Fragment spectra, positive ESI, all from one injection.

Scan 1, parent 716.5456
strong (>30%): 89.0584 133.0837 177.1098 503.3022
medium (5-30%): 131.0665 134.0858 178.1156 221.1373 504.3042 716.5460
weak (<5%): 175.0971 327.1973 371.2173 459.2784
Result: Likely formula C36H74O12 ([M+NH4]+, ion C36H78NO12+). Class: Organooxygen compounds. Estimated probability 0.75. Eluted at 475 s.
Peak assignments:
- m/z 716.5460 precursor
- m/z 503.3022 C22H47O12+
- m/z 459.2784 C20H43O11+
- m/z 371.2173 C23H31O4+
- m/z 221.1373 C10H21O5+
- m/z 177.1098 C8H17O4+
- m/z 175.0971 C8H15O4+
- m/z 133.0837 C6H13O3+
- m/z 89.0584 C4H9O2+
Chance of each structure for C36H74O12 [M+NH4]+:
- CCCCCCCCCCCCCCOCCOCCOCCOCCOCCOCCOCCOCCOCCOCCOCCO, p=46%
- other, p=54%

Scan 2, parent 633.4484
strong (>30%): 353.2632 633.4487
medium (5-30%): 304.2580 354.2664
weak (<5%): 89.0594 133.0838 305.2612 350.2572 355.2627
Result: Formula candidates: C34H66O8P+ (100% of fragment height). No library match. Eluted at 479 s.

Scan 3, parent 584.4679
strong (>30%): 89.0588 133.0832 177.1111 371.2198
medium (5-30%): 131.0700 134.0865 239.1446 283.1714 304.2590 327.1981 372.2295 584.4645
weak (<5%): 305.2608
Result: Composition C30H66NO9+; not identified further. Some main peaks are unassigned, so the spectrum may be mixed. Eluted at 481 s.

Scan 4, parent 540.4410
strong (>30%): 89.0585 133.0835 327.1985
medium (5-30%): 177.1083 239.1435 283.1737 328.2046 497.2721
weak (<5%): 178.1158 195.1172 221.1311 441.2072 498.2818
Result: Tentatively CCCCCCCCCCCCCCOCCOCCOCCOCCOCCOCCOCCO or a related isomer (C28H58O8, [M+NH4]+). Class: Organooxygen compounds. Estimated probability 0.57. Eluted at 482 s.
Peak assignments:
- m/z 327.1985 C14H31O8+
- m/z 283.1737 C12H27O7+
- m/z 195.1172 C15H15+
Chance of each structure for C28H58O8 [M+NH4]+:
- CCCCCCCCCCCCCCOCCOCCOCCOCCOCCOCCOCCO, p=57%
- other, p=43%

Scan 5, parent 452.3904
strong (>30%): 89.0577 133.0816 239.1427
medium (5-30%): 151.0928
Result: Likely formula C24H50O6 ([M+NH4]+, ion C24H54NO6+). Eluted at 484 s.

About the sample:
Organism: Mus musculus
Acquired on: impact
Method: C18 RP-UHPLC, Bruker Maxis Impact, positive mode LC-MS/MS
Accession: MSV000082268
